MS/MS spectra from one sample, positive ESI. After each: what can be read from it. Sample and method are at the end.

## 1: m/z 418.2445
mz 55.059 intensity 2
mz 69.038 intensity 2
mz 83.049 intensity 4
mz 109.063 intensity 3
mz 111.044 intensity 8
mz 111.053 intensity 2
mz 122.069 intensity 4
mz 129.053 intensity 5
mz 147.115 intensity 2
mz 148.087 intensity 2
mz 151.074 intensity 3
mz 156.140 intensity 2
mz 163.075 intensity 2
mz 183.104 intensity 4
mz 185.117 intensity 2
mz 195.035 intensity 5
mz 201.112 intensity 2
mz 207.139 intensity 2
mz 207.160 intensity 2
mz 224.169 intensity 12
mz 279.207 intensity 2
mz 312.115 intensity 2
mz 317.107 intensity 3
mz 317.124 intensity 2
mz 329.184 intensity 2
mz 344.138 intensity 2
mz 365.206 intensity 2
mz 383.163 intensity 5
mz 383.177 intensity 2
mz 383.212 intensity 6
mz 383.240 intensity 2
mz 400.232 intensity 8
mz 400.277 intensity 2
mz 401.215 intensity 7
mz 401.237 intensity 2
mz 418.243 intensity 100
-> Tentative composition C20H36NO8+. The call may need more than this one scan. Elutes at 0.5 min.

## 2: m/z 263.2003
mz 67.057 intensity 7
mz 77.040 intensity 7
mz 79.057 intensity 11
mz 81.072 intensity 7
mz 91.056 intensity 16
mz 93.072 intensity 17
mz 105.072 intensity 15
mz 107.086 intensity 6 (C8H11+ (loss of C9H16O2))
mz 117.071 intensity 9 (C9H9+ (loss of C8H18O2))
mz 119.086 intensity 16 (C9H11+ (loss of C8H16O2))
mz 121.101 intensity 9 (C9H13+ (loss of C8H14O2))
mz 128.064 intensity 4
mz 129.069 intensity 4
mz 131.086 intensity 6 (C10H11+ (loss of C7H16O2))
mz 133.102 intensity 20 (C10H13+ (loss of C7H14O2))
mz 135.119 intensity 5
mz 143.086 intensity 5 (C11H11+ (loss of C6H16O2))
mz 147.081 intensity 5 (C10H11O+ (loss of C7H16O))
mz 147.117 intensity 14 (C11H15+ (loss of C6H12O2))
mz 149.134 intensity 6
mz 157.102 intensity 5
mz 161.097 intensity 10 (C11H13O+ (loss of C6H14O))
mz 161.132 intensity 12
mz 163.148 intensity 4 (C12H19+ (loss of C5H8O2))
mz 171.118 intensity 4
mz 175.112 intensity 12 (C12H15O+ (loss of C5H12O))
mz 179.106 intensity 8 (C11H15O2+ (loss of C6H12))
mz 185.131 intensity 4
mz 193.122 intensity 9 (C12H17O2+ (loss of C5H10))
mz 203.142 intensity 4
mz 203.181 intensity 13
mz 207.139 intensity 5 (C13H19O2+ (loss of C4H8))
mz 217.158 intensity 5 (C15H21O+ (loss of C2H6O))
mz 227.179 intensity 7 (C17H23+ (loss of 2 H2O))
mz 245.191 intensity 15 (C17H25O+ (loss of H2O))
mz 263.201 intensity 100 (C17H27O2+ precursor)
-> Tentatively the lipid FA 17:3;O (C17H28O3, [M+H-H2O]+). Elutes at 0.5 min.

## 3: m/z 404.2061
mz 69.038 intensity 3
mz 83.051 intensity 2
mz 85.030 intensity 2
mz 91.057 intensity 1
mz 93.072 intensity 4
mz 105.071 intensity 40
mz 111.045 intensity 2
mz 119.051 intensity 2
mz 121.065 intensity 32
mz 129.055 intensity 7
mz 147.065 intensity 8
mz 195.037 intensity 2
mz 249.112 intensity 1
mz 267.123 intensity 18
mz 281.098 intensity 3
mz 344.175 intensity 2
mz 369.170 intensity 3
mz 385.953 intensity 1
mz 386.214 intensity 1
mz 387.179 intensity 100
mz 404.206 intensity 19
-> Likely formula C22H26O6 ([M+NH4]+, ion C22H30NO6+). Elutes at 0.5 min.

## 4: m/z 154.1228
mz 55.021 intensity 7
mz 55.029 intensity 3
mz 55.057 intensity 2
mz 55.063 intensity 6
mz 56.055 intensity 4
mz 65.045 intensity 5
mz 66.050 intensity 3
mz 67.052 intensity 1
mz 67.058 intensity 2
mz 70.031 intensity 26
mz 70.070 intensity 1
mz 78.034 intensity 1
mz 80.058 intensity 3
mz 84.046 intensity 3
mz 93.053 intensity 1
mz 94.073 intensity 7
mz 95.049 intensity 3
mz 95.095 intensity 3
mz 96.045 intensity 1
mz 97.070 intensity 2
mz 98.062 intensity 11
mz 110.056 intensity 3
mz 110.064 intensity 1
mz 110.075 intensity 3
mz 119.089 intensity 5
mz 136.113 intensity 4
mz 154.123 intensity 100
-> Composition C9H16NO+; not identified further. Elutes at 0.6 min.

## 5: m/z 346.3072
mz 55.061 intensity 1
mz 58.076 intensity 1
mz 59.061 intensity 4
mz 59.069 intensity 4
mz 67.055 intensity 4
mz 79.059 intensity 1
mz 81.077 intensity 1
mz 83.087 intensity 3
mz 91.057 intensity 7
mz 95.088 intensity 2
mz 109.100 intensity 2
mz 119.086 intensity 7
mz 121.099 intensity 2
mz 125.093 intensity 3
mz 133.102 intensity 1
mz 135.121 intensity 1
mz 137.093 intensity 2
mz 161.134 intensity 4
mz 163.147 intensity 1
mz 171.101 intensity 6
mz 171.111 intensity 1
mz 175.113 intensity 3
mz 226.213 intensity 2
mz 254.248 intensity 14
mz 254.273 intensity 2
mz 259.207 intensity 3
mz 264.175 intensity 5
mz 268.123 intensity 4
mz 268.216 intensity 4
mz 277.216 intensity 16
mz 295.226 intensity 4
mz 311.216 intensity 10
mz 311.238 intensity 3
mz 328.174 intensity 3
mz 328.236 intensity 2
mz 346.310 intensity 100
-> Small ions: 133.102 C10H13+, 119.086 C9H11+, 83.087 C6H11+, 67.055 C5H7+, 59.061 C2H7N2+. Elutes at 0.6 min.

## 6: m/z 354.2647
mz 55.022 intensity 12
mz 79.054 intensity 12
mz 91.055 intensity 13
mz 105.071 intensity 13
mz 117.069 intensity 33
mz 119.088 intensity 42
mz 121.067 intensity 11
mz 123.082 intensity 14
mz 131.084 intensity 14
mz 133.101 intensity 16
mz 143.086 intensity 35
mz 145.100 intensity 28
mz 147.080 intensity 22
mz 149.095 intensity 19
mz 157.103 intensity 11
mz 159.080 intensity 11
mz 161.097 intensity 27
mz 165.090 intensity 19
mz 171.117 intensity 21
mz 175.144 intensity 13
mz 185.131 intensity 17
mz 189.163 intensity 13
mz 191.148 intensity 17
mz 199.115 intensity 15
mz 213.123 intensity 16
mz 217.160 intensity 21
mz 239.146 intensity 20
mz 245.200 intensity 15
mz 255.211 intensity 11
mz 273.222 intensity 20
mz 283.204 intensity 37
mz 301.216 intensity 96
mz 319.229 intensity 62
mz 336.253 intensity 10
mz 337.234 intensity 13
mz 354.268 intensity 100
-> Neutral losses: H2O + NH3 to 319.229. Small ions: 143.086 C11H11+, 133.101 C10H13+, 117.069 C9H9+, 105.071 C8H9+, 91.055 C7H7+, 79.054 C6H7+. Elutes at 0.6 min.

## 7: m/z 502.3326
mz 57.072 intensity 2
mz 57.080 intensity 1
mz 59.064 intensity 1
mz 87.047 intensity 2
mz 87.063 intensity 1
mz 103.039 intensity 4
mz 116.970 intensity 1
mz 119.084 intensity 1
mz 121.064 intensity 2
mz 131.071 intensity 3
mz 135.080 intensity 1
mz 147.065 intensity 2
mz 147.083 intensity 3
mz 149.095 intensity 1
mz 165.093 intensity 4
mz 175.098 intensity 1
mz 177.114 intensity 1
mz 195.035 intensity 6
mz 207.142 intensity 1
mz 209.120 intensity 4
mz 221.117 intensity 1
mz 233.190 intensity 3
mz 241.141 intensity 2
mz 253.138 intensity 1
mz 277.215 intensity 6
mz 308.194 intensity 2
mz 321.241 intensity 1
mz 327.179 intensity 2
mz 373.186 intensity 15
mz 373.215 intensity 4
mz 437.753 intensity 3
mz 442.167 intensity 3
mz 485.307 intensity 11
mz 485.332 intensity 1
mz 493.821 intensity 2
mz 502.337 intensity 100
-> Neutral losses: NH3 to 485.307. Small ions: 131.071 C6H11O3+, 103.039 C4H7O3+. Elutes at 0.7 min.

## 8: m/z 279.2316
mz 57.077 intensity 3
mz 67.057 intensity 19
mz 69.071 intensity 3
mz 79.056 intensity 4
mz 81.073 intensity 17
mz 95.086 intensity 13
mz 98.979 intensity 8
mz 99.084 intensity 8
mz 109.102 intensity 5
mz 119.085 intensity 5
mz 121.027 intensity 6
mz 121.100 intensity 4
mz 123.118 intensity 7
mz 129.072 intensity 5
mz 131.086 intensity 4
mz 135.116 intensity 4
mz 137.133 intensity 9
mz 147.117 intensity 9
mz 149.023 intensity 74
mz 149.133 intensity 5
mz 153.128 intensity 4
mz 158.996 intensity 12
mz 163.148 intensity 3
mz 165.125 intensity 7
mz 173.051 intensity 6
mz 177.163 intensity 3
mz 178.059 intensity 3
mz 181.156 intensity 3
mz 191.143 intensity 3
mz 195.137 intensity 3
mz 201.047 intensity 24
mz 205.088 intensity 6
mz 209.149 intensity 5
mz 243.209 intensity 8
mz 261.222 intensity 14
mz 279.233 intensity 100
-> Composition C18H31O2+; not identified further. Elutes at 0.9 min.

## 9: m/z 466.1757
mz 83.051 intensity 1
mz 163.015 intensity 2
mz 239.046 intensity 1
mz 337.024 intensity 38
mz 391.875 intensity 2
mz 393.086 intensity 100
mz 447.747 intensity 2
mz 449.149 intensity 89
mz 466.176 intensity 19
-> Ranked ion formulas (unconfirmed): C28H24N3O4+ (score 0.79, explains 84%). If C28H24N3O4+: assigned ions: 449.149 C28H21N2O4+, 393.086 C24H13N2O4+. Neutral losses: NH3 to 449.149. Elutes at 0.9 min.

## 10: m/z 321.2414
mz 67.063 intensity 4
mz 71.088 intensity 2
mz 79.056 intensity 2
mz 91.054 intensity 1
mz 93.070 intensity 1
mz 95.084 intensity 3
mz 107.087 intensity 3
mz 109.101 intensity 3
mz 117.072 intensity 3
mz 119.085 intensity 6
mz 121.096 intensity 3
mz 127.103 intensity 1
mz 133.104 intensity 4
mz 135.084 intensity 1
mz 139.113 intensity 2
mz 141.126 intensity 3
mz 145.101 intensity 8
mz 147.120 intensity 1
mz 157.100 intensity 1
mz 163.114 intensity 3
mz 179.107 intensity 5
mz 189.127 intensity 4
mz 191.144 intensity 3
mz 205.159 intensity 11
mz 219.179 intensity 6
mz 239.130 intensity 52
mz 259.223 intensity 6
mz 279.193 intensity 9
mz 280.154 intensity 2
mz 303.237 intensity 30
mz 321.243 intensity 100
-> Tentative composition C20H33O3+. Elutes at 0.9 min.

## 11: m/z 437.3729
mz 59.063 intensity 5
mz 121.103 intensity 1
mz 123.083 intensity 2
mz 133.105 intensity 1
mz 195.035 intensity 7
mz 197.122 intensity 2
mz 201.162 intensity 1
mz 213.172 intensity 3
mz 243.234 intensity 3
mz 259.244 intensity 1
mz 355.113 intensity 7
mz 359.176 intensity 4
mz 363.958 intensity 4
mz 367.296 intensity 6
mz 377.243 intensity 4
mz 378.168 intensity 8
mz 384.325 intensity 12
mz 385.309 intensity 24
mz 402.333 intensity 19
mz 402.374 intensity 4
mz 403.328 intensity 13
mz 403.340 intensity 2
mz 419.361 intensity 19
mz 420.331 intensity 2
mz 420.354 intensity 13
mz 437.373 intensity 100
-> Tentative composition C26H49N2O3+. This scan alone may not settle the call. Elutes at 0.9 min.

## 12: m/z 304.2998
mz 58.069 intensity 2
mz 58.079 intensity 1
mz 91.056 intensity 11
mz 150.136 intensity 1
mz 188.153 intensity 1
mz 199.167 intensity 1
mz 212.238 intensity 15 (C14H30N+ (loss of C7H8))
mz 263.138 intensity 2
mz 304.300 intensity 100 (C21H38N+ precursor)
-> Tentative composition C21H38N+. Class: Benzene and substituted derivatives. This scan alone may not settle the call. Elutes at 0.9 min.

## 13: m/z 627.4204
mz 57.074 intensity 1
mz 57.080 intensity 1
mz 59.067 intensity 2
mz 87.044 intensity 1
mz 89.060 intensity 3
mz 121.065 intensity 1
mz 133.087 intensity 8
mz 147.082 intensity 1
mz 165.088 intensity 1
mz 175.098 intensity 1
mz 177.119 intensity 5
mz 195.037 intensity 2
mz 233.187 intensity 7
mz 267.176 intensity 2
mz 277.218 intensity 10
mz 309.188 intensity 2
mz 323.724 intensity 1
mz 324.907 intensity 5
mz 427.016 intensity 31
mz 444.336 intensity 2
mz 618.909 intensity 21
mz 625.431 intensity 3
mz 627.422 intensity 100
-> Small ions: 133.087 C6H13O3+, 89.060 C4H9O2+. Elutes at 1.0 min.

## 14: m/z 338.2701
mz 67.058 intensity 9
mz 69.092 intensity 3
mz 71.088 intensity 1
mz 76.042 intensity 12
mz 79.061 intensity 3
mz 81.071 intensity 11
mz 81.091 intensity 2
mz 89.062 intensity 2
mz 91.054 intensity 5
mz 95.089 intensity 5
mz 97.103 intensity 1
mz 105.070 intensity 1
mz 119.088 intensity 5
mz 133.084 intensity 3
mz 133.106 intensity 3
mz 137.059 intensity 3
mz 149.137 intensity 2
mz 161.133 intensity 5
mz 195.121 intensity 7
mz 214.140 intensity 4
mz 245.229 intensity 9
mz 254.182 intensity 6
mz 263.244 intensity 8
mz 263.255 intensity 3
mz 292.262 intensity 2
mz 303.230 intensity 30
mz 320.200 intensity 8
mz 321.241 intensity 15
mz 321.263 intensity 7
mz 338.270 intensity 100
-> Tentative composition C20H36NO3+. Elutes at 1.0 min.

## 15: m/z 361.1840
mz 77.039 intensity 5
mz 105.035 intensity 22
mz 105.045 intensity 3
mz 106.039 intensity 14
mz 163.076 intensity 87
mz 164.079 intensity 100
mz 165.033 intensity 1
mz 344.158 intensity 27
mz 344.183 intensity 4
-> Composition C20H26NO5+; not identified further. The selected precursor is its M+1 isotope peak. Elutes at 1.0 min.

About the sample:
Species: Rattus norvegicus
Material: mammary gland fat pad
Method: QTOF positive mode
Project: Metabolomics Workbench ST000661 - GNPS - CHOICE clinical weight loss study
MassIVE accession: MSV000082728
